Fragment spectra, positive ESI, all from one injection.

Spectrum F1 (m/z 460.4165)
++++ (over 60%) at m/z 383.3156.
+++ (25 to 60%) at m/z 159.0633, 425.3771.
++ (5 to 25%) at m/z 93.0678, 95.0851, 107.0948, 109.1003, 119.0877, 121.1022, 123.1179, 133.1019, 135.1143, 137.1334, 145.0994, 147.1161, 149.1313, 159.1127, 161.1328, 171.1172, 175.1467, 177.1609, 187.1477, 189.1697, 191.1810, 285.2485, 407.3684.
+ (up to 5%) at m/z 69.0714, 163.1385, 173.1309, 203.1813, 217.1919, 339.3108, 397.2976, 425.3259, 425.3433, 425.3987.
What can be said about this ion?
Fragments with one fitting formula: 171.1172 C13H15+, 161.1328 C12H17+, 137.1334 C10H17+, 133.1019 C10H13+, 123.1179 C9H15+, 121.1022 C9H13+, 95.0851 C7H11+. Formula: undetermined. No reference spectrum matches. Retention 4.7 min.

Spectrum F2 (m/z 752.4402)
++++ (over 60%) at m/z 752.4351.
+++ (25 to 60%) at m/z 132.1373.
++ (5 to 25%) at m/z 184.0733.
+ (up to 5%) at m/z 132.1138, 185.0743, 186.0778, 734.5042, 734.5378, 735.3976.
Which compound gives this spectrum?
Fragments with one fitting formula: 132.1373 C7H18NO+, 132.1138 C5H14N3O+. Formula: undetermined. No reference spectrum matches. Retention 4.7 min.

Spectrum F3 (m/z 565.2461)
++++ (over 60%) at m/z 509.1845 [C25H35O7P2+], 565.2469 [C29H43O7P2+ precursor].
++ (5 to 25%) at m/z 223.0507, 279.1149, 335.1754, 453.1208 [C21H27O7P2+].
+ (up to 5%) at m/z 215.1412, 271.2045 [C19H27O+], 397.0621 [C17H19O7P2+].
Which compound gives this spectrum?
Ion formula probably C29H43O7P2+. Estimated probability 0.58. Retention 4.7 min.

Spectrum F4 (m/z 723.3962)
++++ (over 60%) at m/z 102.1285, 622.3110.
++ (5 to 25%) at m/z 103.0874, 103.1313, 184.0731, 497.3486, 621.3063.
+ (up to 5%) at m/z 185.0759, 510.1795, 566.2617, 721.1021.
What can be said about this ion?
Fragments with one fitting formula: 103.0874 C4H11N2O+, 102.1285 C6H16N+. Formula: undetermined. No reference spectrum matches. Retention 4.8 min.

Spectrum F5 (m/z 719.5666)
++++ (over 60%) at m/z 719.5665 [C39H80N2O7P+ precursor].
++ (5 to 25%) at m/z 184.0734 [C5H15NO4P+], 301.1412, 441.2978 [C21H46O7P+], 465.3459 [C23H50N2O5P+], 701.5587 [C39H78N2O6P+].
+ (up to 5%) at m/z 99.0920 [C5H11N2+], 313.2753, 467.3565, 547.4741.
Best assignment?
Ion C39H80N2O7P+, likely [M+H]+ of C39H79N2O7P; structure open. This scan alone may not settle the call. Estimated probability 0.82. Retention 4.8 min.

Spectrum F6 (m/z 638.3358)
++++ (over 60%) at m/z 621.3102 [C33H51O7P2+].
++ (5 to 25%) at m/z 453.1231 [C21H27O7P2+], 509.1853 [C25H35O7P2+], 565.2482 [C29H43O7P2+], 638.3372 [C33H54NO7P2+ precursor].
+ (up to 5%) at m/z 279.1146, 335.1772.
What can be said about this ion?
Ion formula probably C33H54NO7P2+. Estimated probability 0.59. Retention 4.8 min.
Possible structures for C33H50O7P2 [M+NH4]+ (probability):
  CC(C)(C)c1ccc(OP2OCC3(CO2)COP(=O)(Oc2ccc(C(C)(C)C)cc2C(C)(C)C)OC3)c(C(C)(C)C)c1 (0.39)
  not listed (0.61)

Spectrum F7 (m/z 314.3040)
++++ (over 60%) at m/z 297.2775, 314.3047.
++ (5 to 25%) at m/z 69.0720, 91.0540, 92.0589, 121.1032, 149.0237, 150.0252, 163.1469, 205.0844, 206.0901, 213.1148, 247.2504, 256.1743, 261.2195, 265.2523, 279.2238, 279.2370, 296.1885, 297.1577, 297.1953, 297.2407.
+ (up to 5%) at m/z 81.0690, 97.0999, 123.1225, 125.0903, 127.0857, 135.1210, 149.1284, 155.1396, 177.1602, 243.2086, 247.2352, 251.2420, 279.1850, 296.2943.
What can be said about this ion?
Composition C19H40NO2+; not identified further. This scan alone may not settle the call. Retention 4.9 min.

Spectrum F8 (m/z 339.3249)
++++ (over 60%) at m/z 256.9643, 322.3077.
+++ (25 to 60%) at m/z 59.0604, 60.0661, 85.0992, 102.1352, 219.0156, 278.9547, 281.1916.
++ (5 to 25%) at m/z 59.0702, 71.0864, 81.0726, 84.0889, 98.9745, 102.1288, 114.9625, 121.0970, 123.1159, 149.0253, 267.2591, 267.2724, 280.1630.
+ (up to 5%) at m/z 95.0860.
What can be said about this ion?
Fragments with one fitting formula: 121.0970 C4H13N2O2+, 102.1288 C6H16N+, 71.0864 C5H11+, 59.0604 C2H7N2+. Formula: undetermined. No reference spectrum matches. Retention 4.9 min.

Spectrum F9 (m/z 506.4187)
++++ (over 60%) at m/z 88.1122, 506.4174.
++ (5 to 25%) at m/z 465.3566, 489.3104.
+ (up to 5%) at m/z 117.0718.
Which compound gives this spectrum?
Fragments with one fitting formula: 88.1122 C5H14N+. Tentative formulas, best first: C31H56NO4+ (47% of fragment height). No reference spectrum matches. Retention 4.9 min.

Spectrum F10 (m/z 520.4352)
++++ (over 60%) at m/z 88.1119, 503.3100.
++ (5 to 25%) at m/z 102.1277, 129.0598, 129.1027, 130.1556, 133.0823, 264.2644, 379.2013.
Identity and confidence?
Fragments with one fitting formula: 129.1027 C6H13N2O+, 102.1277 C6H16N+, 88.1119 C5H14N+. Formula: undetermined. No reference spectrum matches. Retention 5.0 min.

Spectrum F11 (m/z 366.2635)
++++ (over 60%) at m/z 88.1124 [C5H14N+].
+++ (25 to 60%) at m/z 366.2668 [C21H36NO4+ precursor].
++ (5 to 25%) at m/z 284.2922.
What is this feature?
Ion formula probably C21H36NO4+. This scan alone may not settle the call. Estimated probability 0.82. Retention 5.1 min.

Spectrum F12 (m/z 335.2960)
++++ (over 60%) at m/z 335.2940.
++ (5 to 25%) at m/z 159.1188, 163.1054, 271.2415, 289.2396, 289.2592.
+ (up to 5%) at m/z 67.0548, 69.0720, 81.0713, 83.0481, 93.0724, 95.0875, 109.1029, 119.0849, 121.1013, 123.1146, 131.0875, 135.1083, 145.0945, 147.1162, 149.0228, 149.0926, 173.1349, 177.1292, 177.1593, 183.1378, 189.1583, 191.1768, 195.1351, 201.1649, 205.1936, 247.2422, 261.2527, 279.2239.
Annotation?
Ion formula probably C22H39O2+. This scan alone may not settle the call. Retention 5.1 min.

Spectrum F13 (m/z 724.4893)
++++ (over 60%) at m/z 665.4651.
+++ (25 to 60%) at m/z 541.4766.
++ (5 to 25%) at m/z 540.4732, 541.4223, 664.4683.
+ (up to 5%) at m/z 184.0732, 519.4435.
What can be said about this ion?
Ion formula probably C38H72NNaO8P+. Retention 5.2 min.

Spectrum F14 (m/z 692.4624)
++++ (over 60%) at m/z 385.2737.
+++ (25 to 60%) at m/z 184.0732 [C5H15NO4P+], 308.1959, 413.2690, 414.2719.
++ (5 to 25%) at m/z 185.0761, 223.2045 [C15H27O+], 301.1407 [C11H26O7P+], 302.1429, 351.1628, 369.1646, 383.1799, 401.1885, 513.3206, 551.4365, 551.4560 [C34H64O3P+], 643.4694, 675.4991.
+ (up to 5%) at m/z 305.1459, 323.1664, 333.1450 [C15H26O6P+], 675.4332, 675.5157.
What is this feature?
Composition C39H67NO7P+; not identified further. Class: Glycerophospholipids. This scan alone may not settle the call. Estimated probability 0.90. Retention 5.2 min.

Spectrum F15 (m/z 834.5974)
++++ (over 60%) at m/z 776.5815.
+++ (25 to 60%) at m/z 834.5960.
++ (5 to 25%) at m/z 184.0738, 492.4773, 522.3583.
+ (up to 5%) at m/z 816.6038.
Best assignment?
Composition C48H85NO8P+; not identified further. Some main peaks are unassigned, so the spectrum may be mixed. Retention 5.2 min.

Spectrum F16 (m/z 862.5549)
++++ (over 60%) at m/z 862.5659 [C48H81NO10P+ precursor].
+++ (25 to 60%) at m/z 361.2724 [C23H37O3+], 363.2906 [C23H39O3+], 385.2739, 387.2885 [C25H39O3+], 804.6133, 845.5283 [C48H78O10P+].
++ (5 to 25%) at m/z 827.5194 [C48H76O9P+].
+ (up to 5%) at m/z 184.0724 [C5H15NO4P+], 673.5200, 809.5064, 827.5618, 845.4869.
Which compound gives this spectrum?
Ion formula probably C48H81NO10P+. Retention 5.2 min.

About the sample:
Organism: Homo sapiens
Run details: treatment: oleic acid 200 uM; medium: delipidated serum DMEM; material: cultured hepatoma cells; genotype: non-targeting shRNA control; time: 24 h; strain: HuH-7 Lok; method: positive mode QTOF lipidomics
Dataset: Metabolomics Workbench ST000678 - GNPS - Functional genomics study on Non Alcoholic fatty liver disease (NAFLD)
